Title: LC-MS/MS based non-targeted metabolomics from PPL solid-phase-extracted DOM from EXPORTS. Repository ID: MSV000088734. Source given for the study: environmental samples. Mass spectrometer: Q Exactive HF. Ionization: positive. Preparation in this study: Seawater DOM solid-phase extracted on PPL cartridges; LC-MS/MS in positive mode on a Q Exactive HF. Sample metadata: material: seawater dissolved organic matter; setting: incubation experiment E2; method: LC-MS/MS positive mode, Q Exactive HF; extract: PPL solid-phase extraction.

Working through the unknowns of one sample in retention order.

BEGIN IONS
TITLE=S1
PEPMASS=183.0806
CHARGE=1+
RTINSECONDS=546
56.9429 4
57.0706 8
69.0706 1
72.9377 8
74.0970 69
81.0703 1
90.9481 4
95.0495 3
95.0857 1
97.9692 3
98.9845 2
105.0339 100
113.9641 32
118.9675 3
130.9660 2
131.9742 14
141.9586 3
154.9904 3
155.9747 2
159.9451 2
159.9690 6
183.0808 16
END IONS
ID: [M+H]+ of C13H10O: Benzophenone, O=C(c1ccccc1)c1ccccc1.

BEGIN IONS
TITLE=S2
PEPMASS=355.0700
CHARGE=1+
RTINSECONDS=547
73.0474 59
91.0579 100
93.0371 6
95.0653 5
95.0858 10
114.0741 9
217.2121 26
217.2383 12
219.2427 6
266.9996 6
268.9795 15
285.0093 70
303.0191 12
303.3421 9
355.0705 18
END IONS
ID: Reads as siloxane background ion. (p = 0.95)

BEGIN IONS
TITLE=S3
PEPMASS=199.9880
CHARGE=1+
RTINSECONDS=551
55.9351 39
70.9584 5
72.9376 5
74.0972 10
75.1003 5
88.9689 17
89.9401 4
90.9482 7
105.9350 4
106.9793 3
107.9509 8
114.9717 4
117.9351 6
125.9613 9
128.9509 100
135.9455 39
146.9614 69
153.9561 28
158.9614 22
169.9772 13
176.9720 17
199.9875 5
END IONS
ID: Reads as inorganic or metal-containing ion. (p = 0.80)

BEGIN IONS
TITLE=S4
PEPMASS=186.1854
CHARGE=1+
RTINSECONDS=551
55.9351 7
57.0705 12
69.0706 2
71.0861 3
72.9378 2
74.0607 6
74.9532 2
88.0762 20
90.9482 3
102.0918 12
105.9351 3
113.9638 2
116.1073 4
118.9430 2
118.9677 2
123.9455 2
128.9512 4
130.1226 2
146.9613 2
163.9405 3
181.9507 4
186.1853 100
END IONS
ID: C11H24NO+; most likely C11H23NO as [M+H]+. No structure assigned. This scan alone may not settle the call. (p = 0.90).
Structure candidates for C11H23NO [M+H]+, most likely first: 29% undecanamide, CCCCCCCCCCC(N)=O; 71% not listed
Peak assignments: 57.0705: C4H9+; 69.0706: C5H9+; 71.0861: C5H11+; 74.0607: C3H8NO+; 88.0762: C4H10NO+; 102.0918: C5H12NO+; 116.1073: C6H14NO+; 130.1226: C7H16NO+; 186.1853: C11H24NO+ precursor

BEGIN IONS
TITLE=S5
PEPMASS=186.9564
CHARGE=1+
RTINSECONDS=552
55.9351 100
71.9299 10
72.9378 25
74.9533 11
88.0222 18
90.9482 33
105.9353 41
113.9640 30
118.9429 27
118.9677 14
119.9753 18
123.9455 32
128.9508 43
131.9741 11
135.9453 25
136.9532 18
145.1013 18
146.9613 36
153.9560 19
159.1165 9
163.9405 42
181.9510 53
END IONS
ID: Reads as inorganic or metal-containing ion. (p = 0.80)

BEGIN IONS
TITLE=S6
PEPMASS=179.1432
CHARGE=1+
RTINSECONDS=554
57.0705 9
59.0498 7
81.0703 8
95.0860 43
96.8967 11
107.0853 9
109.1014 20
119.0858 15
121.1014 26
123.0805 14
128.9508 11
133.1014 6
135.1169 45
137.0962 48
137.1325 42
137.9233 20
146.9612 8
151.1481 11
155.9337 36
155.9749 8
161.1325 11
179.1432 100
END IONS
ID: C12H19O+; most likely C12H18O as [M+H]+. No structure assigned. (p = 0.74).
Peak assignments: 57.0705: C4H9+; 59.0498: C3H7O+; 81.0703: C6H9+; 95.0860: C7H11+; 107.0853: C8H11+; 109.1014: C8H13+; 119.0858: C9H11+; 121.1014: C9H13+; 123.0805: C8H11O+; 133.1014: C10H13+; 135.1169: C10H15+; 137.0962: C9H13O+; 137.1325: C10H17+; 151.1481: C11H19+; 161.1325: C12H17+; 179.1432: C12H19O+ precursor

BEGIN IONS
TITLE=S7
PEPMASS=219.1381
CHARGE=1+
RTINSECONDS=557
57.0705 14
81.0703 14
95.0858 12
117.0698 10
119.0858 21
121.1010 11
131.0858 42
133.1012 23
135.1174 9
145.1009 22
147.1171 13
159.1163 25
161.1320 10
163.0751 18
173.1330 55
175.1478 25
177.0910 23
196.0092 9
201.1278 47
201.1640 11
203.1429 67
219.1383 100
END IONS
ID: Ion formula C14H19O2+; adduct and structure open. (p = 0.99).
Peak assignments: 57.0705: C4H9+; 81.0703: C6H9+; 95.0858: C7H11+; 117.0698: C9H9+; 119.0858: C9H11+; 121.1010: C9H13+; 131.0858: C10H11+; 133.1012: C10H13+; 135.1174: C10H15+; 145.1009: C11H13+; 147.1171: C11H15+; 161.1320: C12H17+; 163.0751: C10H11O2+; 173.1330: C13H17+; 175.1478: C13H19+; 177.0910: C11H13O2+; 201.1278: C14H17O+; 219.1383: C14H19O2+ precursor

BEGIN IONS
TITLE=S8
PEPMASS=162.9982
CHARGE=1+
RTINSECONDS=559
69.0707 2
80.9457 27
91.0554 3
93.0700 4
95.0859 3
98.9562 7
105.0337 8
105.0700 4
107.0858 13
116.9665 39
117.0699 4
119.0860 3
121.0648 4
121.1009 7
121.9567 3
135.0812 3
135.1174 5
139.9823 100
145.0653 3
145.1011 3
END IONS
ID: Reads as inorganic or metal-containing ion. This scan alone may not settle the call. (p = 0.78)

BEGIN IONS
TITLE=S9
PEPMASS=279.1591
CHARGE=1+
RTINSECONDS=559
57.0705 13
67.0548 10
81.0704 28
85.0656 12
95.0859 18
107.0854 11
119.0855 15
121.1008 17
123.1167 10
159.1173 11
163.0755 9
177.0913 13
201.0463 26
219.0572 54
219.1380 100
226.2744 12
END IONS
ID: C16H23O4+; most likely C16H22O4 as [M+H]+. No structure assigned. (p = 0.78).
Structure candidates for C16H22O4 [M+H]+, most likely first: 10% Norbotrydialone acetate, CC(=O)OC1CC(C)C2=C3C1C(C)(C)CC3(C)OC2=O; 3% COC(=O)C1(C)CCCC2(C)C3=C(CCC12)COC3=O; 87% not listed
Peak assignments: 57.0705: C4H9+; 67.0548: C5H7+; 81.0704: C6H9+; 85.0656: C5H9O+; 95.0859: C7H11+; 107.0854: C8H11+; 119.0855: C9H11+; 121.1008: C9H13+; 123.1167: C9H15+; 159.1173: C12H15+; 163.0755: C10H11O2+; 177.0913: C11H13O2+; 219.1380: C14H19O2+

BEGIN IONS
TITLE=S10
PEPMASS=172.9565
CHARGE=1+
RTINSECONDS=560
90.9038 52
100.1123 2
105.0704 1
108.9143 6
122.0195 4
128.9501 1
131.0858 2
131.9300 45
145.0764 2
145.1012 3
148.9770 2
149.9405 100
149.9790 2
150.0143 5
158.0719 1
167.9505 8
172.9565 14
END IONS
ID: Reads as inorganic or metal-containing ion. (p = 0.80)

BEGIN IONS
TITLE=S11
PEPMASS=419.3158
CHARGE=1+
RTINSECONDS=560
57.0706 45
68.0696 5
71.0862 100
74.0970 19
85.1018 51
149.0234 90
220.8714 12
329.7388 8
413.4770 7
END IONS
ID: C26H43O4+; most likely C26H42O4 as [M+H]+. No structure assigned. Class: Benzene and substituted derivatives. (p = 0.96).
Structure candidates for C26H42O4 [M+H]+, most likely first: 30% Diisononyl phthalate, CC(C)CCCCCCOC(=O)c1ccccc1C(=O)OCCCCCCC(C)C; 5% Bis(3,5,5-trimethylhexyl) phthalate, CC(CCOC(=O)c1ccccc1C(=O)OCCC(C)CC(C)(C)C)CC(C)(C)C; 3% bis(2,4-dimethylheptyl) benzene-1,2-dicarboxylate, CCCC(C)CC(C)COC(=O)c1ccccc1C(=O)OCC(C)CC(C)CCC; 62% not listed
Peak assignments: 57.0706: C4H9+; 71.0862: C5H11+; 85.1018: C6H13+; 149.0234: C8H5O3+

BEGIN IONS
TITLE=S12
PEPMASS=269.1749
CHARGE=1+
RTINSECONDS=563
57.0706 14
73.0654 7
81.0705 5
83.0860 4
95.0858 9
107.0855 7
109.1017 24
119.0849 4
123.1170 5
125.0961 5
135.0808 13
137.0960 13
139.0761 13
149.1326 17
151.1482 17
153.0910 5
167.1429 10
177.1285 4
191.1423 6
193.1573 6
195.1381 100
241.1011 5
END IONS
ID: C15H25O4+; most likely C15H24O4 as [M+H]+. No structure assigned. (p = 0.90).
Peak assignments: 57.0706: C4H9+; 73.0654: C4H9O+; 81.0705: C6H9+; 83.0860: C6H11+; 95.0858: C7H11+; 107.0855: C8H11+; 109.1017: C8H13+; 119.0849: C9H11+; 123.1170: C9H15+; 125.0961: C8H13O+; 135.0808: C9H11O+; 137.0960: C9H13O+; 139.0761: C8H11O2+; 149.1326: C11H17+; 151.1482: C11H19+; 153.0910: C9H13O2+; 167.1429: C11H19O+; 177.1285: C12H17O+; 195.1381: C12H19O2+

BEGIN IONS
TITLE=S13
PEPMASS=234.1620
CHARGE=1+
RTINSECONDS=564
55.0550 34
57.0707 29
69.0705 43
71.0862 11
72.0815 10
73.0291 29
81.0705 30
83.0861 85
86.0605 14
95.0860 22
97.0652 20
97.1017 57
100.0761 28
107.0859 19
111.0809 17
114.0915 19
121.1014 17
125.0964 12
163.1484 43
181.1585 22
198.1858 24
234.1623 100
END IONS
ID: Ion formula probably C12H25ClNO+. (p = 0.54).
Structure candidates for C12H24ClNO [M+H]+, most likely first: 37% 12-chlorododecanamide, NC(=O)CCCCCCCCCCCCl; 63% not listed
Peak assignments: 55.0550: C4H7+; 57.0707: C4H9+; 69.0705: C5H9+; 71.0862: C5H11+; 72.0815: C4H10N+; 81.0705: C6H9+; 83.0861: C6H11+; 86.0605: C4H8NO+; 95.0860: C7H11+; 97.0652: C6H9O+; 97.1017: C7H13+; 100.0761: C5H10NO+; 107.0859: C8H11+; 111.0809: C7H11O+; 114.0915: C6H12NO+; 121.1014: C9H13+; 125.0964: C8H13O+; 198.1858: C12H24NO+; 234.1623: C12H25ClNO+ precursor

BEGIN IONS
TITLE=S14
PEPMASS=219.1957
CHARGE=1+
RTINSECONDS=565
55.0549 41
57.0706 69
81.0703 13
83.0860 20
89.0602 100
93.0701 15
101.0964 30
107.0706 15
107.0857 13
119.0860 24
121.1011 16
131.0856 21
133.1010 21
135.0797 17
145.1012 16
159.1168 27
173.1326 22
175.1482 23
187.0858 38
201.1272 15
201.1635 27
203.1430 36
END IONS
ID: Ion formula C12H27O3+; adduct and structure open. This scan alone may not settle the call. (p = 0.91).
Structure candidates for C12H26O3 [M+H]+, most likely first: 10% 1-[2-(2-butoxyethoxy)ethoxy]butane, CCCCOCCOCCOCCCC; 90% not listed
Peak assignments: 55.0549: C4H7+; 57.0706: C4H9+; 81.0703: C6H9+; 83.0860: C6H11+; 93.0701: C7H9+; 101.0964: C6H13O+; 107.0706: C4H11O3+; 107.0857: C8H11+; 121.1011: C9H13+

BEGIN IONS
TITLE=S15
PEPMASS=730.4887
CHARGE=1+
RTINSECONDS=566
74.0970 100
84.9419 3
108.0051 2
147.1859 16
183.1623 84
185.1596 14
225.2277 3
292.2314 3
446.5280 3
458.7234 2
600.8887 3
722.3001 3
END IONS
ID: Low-mass fragments fit 74.0970 C4H12N+. Candidate ion formulas, none certain: C42H68NO9+, score 0.38. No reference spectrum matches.

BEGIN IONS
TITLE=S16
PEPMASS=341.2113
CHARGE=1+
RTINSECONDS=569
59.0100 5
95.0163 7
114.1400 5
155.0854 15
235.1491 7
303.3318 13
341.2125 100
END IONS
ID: Ion formula probably C22H29O3+. (p = 0.87).
Peak assignments: 155.0854: C12H11+; 235.1491: C18H19+; 341.2125: C22H29O3+ precursor

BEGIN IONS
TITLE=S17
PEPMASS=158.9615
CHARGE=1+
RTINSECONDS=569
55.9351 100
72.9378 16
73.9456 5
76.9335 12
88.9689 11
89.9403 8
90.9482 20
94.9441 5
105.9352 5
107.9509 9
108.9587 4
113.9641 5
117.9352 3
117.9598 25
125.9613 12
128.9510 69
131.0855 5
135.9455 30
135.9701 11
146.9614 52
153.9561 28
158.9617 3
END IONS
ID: Reads as inorganic or metal-containing ion. (p = 0.80)

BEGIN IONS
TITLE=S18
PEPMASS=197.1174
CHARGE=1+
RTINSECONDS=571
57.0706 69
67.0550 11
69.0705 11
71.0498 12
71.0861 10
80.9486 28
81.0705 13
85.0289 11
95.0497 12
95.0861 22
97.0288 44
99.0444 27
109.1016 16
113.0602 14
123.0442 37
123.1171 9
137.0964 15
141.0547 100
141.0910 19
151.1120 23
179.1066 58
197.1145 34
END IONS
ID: C11H17O3+; most likely C11H16O3 as [M+H]+. No structure assigned. (p = 0.80).
Peak assignments: 57.0706: C4H9+; 67.0550: C5H7+; 69.0705: C5H9+; 71.0498: C4H7O+; 71.0861: C5H11+; 81.0705: C6H9+; 85.0289: C4H5O2+; 95.0497: C6H7O+; 95.0861: C7H11+; 97.0288: C5H5O2+; 99.0444: C5H7O2+; 109.1016: C8H13+; 113.0602: C6H9O2+; 123.0442: C7H7O2+; 123.1171: C9H15+; 137.0964: C9H13O+; 141.0547: C7H9O3+; 141.0910: C8H13O2+; 151.1120: C10H15O+; 179.1066: C11H15O2+

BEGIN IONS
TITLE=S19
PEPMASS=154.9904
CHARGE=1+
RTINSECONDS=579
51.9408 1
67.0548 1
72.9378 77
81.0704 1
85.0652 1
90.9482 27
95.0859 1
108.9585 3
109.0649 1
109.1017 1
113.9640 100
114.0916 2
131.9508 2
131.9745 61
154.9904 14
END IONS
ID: Reads as inorganic or metal-containing ion. (p = 0.80)

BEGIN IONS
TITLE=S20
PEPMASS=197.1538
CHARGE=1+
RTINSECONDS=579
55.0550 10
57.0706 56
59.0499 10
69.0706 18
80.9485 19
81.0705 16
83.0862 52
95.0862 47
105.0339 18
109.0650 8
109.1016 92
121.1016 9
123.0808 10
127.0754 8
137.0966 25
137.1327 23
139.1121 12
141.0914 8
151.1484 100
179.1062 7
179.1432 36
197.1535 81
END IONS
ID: C12H21O2+; most likely C12H20O2 as [M+H]+. No structure assigned. (p = 0.80).
Peak assignments: 55.0550: C4H7+; 57.0706: C4H9+; 59.0499: C3H7O+; 69.0706: C5H9+; 81.0705: C6H9+; 83.0862: C6H11+; 95.0862: C7H11+; 109.0650: C7H9O+; 109.1016: C8H13+; 121.1016: C9H13+; 123.0808: C8H11O+; 127.0754: C7H11O2+; 137.0966: C9H13O+; 137.1327: C10H17+; 139.1121: C9H15O+; 141.0914: C8H13O2+; 151.1484: C11H19+; 179.1432: C12H19O+; 197.1535: C12H21O2+ precursor

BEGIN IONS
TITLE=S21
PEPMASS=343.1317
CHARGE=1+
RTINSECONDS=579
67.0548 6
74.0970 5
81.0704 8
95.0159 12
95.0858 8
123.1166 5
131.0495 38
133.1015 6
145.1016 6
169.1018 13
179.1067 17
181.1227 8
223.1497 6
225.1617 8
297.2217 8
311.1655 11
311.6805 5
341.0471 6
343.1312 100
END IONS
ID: Low-mass fragments fit 169.1018 C13H13+, 145.1016 C11H13+, 133.1015 C10H13+, 95.0858 C7H11+, 81.0704 C6H9+, 74.0970 C4H12N+, 67.0548 C5H7+. Candidate ion formulas, none certain: C15H23N2O5S+, score 0.32. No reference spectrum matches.

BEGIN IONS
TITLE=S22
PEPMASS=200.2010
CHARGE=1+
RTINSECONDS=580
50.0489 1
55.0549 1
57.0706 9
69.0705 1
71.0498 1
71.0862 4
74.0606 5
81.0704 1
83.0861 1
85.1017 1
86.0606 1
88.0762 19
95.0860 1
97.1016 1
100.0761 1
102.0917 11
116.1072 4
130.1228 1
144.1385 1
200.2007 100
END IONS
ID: Likely Dodecanamide, CCCCCCCCCCCC(N)=O or a close isomer (C12H25NO, [M+H]+). Class: Fatty Acyls. (p = 0.76).
Structure candidates for C12H25NO [M+H]+, most likely first: 76% Dodecanamide, CCCCCCCCCCCC(N)=O; 24% not listed
Peak assignments: 57.0706: C4H9+; 69.0705: C5H9+; 71.0498: C4H7O+; 71.0862: C5H11+; 74.0606: C3H8NO+; 83.0861: C6H11+; 85.1017: C6H13+; 88.0762: C4H10NO+; 100.0761: C5H10NO+; 102.0917: C5H12NO+; 116.1072: C6H14NO+; 130.1228: C7H16NO+; 200.2007: C12H26NO+ precursor
